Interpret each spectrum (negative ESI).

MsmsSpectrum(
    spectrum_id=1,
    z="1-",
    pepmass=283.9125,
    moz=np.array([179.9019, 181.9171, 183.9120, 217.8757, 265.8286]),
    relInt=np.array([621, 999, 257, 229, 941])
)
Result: Likely inorganic or metal-containing ion. Retention time: 248 s. CE 40.

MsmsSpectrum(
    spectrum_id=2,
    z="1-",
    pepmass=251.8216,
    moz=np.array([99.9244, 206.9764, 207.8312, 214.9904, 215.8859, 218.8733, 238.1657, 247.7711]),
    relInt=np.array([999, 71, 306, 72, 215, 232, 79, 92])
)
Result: Likely inorganic or metal-containing ion. The spectrum may be mixed. Retention time: 253 s. CE 40.

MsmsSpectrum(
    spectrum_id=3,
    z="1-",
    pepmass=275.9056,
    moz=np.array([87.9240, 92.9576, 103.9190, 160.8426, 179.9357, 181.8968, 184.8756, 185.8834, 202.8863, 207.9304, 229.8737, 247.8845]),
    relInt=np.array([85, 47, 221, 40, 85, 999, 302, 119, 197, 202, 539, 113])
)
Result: Likely inorganic or metal-containing ion. The spectrum may be mixed. Retention time: 247 s. CE 40.

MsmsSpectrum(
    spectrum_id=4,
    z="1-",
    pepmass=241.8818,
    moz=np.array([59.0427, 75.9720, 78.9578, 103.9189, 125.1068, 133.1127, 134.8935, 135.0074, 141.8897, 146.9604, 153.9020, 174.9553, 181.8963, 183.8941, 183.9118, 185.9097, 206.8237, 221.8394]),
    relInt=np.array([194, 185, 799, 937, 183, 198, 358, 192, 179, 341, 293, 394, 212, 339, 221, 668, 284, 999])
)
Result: Likely inorganic or metal-containing ion. The spectrum may be mixed. Retention time: 247 s. CE 40.

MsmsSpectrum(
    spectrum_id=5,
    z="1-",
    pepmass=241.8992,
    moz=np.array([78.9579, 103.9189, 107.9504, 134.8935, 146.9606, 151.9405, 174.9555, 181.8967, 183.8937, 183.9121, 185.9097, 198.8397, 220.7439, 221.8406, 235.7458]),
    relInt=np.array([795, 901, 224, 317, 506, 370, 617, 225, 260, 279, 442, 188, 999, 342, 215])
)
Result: Likely inorganic or metal-containing ion. The spectrum may be mixed. Retention time: 250 s. CE 40.

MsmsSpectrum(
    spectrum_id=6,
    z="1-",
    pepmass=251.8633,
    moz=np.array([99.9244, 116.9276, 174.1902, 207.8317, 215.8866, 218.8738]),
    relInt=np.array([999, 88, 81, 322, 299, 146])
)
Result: Likely inorganic or metal-containing ion. The spectrum may be mixed. Retention time: 250 s. CE 40.

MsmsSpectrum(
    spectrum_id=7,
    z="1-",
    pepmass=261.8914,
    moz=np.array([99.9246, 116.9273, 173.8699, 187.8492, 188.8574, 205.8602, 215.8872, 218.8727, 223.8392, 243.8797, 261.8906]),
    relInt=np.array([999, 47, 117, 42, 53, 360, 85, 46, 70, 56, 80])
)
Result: Likely inorganic or metal-containing ion. The spectrum may be mixed. Retention time: 253 s. CE 40.

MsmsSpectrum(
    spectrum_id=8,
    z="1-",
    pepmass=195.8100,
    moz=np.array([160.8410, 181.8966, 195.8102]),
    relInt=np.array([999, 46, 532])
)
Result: Likely inorganic or metal-containing ion. Retention time: 248 s. CE 40.

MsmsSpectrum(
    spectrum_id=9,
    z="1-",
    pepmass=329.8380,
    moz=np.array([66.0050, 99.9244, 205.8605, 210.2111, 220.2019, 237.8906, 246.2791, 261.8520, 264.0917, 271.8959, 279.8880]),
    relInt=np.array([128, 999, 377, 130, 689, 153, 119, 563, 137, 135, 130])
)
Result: Likely inorganic or metal-containing ion. Retention time: 246 s. CE 40.

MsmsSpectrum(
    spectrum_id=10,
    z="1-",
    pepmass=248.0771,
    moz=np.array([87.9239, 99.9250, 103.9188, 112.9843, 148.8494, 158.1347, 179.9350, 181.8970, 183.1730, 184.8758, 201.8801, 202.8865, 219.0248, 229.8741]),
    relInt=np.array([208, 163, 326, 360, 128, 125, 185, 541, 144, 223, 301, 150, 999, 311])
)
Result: Likely inorganic or metal-containing ion. The spectrum may be mixed. Retention time: 250 s. CE 40.

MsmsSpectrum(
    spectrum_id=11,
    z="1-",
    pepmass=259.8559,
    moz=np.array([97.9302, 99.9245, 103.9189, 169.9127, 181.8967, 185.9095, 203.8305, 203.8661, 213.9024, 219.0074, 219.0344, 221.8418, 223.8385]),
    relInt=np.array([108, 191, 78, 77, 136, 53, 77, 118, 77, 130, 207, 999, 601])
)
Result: Likely inorganic or metal-containing ion. The spectrum may be mixed. Retention time: 252 s. CE 40.

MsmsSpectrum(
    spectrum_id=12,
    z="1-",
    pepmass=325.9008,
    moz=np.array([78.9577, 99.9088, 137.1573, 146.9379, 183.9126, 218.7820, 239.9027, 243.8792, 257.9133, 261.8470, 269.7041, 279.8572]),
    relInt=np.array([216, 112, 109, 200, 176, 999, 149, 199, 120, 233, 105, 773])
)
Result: Likely inorganic or metal-containing ion. The spectrum may be mixed. Retention time: 253 s. CE 40.

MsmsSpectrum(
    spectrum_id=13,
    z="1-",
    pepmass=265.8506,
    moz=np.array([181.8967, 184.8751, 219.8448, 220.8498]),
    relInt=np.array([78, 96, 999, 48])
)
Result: Likely inorganic or metal-containing ion. Retention time: 252 s. CE 40.

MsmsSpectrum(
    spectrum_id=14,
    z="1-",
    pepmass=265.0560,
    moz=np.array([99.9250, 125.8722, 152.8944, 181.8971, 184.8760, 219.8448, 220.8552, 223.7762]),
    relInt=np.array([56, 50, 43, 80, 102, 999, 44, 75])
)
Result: Likely inorganic or metal-containing ion. Retention time: 250 s. CE 40.

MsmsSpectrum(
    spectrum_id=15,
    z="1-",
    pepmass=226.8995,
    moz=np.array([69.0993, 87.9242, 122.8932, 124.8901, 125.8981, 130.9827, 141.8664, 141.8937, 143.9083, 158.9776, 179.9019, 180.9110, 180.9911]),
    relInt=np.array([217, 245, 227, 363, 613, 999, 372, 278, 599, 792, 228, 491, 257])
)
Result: Likely inorganic or metal-containing ion. The spectrum may be mixed. Retention time: 247 s. CE 40.

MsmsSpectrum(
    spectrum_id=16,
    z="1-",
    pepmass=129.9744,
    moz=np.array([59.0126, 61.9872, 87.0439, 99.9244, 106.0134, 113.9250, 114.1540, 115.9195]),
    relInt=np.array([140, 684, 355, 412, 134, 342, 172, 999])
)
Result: Likely inorganic or metal-containing ion. The spectrum may be mixed. Retention time: 248 s. CE 40.

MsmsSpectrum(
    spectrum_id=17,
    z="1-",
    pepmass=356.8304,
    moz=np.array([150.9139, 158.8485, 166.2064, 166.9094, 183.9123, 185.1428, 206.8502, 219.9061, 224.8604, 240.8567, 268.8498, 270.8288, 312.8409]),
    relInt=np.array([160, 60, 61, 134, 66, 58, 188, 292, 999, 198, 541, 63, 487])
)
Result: Likely inorganic or metal-containing ion. Retention time: 245 s. CE 40.

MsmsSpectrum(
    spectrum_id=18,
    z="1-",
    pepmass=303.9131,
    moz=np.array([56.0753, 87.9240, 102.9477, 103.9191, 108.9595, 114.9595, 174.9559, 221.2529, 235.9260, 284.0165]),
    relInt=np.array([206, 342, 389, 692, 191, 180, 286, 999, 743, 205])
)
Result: Likely inorganic or metal-containing ion. Retention time: 246 s. CE 40.

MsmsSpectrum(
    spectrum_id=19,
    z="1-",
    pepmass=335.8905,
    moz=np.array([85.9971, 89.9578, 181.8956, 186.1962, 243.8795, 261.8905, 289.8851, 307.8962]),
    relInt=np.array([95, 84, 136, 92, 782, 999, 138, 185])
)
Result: Likely inorganic or metal-containing ion. Retention time: 253 s. CE 40.

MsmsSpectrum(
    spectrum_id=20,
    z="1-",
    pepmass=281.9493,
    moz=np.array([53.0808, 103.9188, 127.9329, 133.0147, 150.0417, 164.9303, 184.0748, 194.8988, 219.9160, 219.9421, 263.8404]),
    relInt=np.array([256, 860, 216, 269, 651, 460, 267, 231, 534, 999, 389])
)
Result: Likely inorganic or metal-containing ion. Retention time: 253 s. CE 40.

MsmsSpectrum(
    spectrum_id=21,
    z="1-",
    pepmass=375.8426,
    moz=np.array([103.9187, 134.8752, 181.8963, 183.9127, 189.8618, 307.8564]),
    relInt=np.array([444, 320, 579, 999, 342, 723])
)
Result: Likely inorganic or metal-containing ion. Retention time: 250 s. CE 40.

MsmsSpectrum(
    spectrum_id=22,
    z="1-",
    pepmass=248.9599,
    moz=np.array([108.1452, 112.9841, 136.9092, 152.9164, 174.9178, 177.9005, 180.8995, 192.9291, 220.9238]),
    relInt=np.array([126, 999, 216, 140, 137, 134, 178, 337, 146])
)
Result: Likely inorganic or metal-containing ion. Retention time: 248 s. CE 40.

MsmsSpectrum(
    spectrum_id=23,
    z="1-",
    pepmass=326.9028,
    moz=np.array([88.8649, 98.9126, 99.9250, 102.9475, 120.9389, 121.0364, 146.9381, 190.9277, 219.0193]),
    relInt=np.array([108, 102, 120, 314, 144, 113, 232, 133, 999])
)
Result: Likely inorganic or metal-containing ion. Retention time: 246 s. CE 40.

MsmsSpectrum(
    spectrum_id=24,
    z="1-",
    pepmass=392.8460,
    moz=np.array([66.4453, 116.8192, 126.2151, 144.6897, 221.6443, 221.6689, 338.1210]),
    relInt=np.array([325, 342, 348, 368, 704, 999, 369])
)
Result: Likely inorganic or metal-containing ion. This scan alone may not settle the call. Retention time: 252 s. CE 40.

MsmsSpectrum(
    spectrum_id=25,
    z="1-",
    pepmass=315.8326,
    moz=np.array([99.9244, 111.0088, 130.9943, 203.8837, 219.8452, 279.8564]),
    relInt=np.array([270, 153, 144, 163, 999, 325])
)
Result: Likely inorganic or metal-containing ion. Retention time: 250 s. CE 40.

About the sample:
Organism or sample type: Edwardsiella tarda
Instrument: Agilent 6470A
Sample: treatment: control (no arginine); strain: ATCC 15947; medium: M9 minimal medium; time: 5 h; material: Bacterial cells; chromatography: Normal phase; Agilent ZORBAX Eclipse Plus C18 (100 x 2.1 mm, 3.5 µm)
Project: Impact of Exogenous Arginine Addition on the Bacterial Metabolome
